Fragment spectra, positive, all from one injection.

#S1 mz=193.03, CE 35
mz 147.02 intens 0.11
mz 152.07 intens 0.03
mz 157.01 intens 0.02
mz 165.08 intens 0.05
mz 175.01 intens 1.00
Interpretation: Likely inorganic or metal-containing ion. A better scan would help confirm this. Confidence 0.78. tR 9.2 min.

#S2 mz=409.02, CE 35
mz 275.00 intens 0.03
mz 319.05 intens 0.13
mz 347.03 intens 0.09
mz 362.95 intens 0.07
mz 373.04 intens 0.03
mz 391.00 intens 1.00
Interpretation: Likely inorganic or metal-containing ion. A better scan would help confirm this. Confidence 0.78. tR 9.3 min.

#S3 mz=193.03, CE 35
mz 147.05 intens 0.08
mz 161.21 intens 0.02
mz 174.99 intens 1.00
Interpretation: Likely inorganic or metal-containing ion. A better scan would help confirm this. Confidence 0.78. tR 9.3 min.

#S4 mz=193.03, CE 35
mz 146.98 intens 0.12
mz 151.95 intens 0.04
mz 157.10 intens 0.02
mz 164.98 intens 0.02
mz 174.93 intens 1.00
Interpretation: Likely inorganic or metal-containing ion. Confidence 0.65. tR 9.3 min.

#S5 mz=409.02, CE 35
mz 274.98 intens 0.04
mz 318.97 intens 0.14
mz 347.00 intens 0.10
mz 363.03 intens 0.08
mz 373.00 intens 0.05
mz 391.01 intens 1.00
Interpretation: Likely inorganic or metal-containing ion. A better scan would help confirm this. Confidence 0.78. tR 9.3 min.

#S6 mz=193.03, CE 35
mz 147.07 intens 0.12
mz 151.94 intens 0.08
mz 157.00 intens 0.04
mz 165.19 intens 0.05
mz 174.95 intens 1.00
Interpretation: Likely inorganic or metal-containing ion. A better scan would help confirm this. Confidence 0.78. tR 9.4 min.

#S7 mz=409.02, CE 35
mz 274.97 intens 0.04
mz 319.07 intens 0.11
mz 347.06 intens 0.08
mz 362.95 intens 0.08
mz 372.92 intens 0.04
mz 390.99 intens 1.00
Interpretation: Likely inorganic or metal-containing ion. A better scan would help confirm this. Confidence 0.78. tR 9.4 min.

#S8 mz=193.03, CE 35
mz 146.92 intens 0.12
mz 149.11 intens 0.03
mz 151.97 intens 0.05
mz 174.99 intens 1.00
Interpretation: Likely inorganic or metal-containing ion. Confidence 0.65. tR 9.4 min.

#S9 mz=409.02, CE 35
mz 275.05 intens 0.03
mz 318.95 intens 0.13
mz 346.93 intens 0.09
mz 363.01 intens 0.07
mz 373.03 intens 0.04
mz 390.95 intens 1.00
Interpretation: Likely inorganic or metal-containing ion. A better scan would help confirm this. Confidence 0.78. tR 9.4 min.

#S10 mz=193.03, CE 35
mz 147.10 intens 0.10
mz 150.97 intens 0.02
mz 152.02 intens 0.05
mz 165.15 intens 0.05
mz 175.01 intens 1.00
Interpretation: Likely inorganic or metal-containing ion. A better scan would help confirm this. Confidence 0.78. tR 9.4 min.

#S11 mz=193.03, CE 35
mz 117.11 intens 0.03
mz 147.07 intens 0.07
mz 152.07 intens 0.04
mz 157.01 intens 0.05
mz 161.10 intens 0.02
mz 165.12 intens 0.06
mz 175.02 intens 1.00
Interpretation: Likely inorganic or metal-containing ion. A better scan would help confirm this. Confidence 0.78. tR 9.5 min.

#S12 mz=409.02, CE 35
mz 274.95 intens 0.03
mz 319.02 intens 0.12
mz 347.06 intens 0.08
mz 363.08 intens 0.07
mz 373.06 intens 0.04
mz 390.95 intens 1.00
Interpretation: Likely inorganic or metal-containing ion. A better scan would help confirm this. Confidence 0.78. tR 9.5 min.

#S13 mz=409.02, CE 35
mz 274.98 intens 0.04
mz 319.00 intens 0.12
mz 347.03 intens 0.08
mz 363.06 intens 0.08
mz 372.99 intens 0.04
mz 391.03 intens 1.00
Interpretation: Likely inorganic or metal-containing ion. A better scan would help confirm this. Confidence 0.78. tR 9.6 min.

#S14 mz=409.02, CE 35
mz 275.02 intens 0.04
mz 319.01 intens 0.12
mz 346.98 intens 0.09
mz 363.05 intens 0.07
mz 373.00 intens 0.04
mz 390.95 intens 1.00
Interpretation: Likely inorganic or metal-containing ion. A better scan would help confirm this. Confidence 0.78. tR 9.6 min.

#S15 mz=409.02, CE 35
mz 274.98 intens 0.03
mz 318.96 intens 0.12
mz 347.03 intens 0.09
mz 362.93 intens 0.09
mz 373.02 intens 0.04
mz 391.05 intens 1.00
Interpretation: Likely inorganic or metal-containing ion. A better scan would help confirm this. Confidence 0.78. tR 9.6 min.

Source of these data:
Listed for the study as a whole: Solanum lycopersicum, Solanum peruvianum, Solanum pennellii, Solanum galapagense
Acquired on: LTQ-FT (Thermo Fisher Scientific)
Sample metadata: organism: Solanum habrochaites; tissue: fruit; cultivar: LA1777
Data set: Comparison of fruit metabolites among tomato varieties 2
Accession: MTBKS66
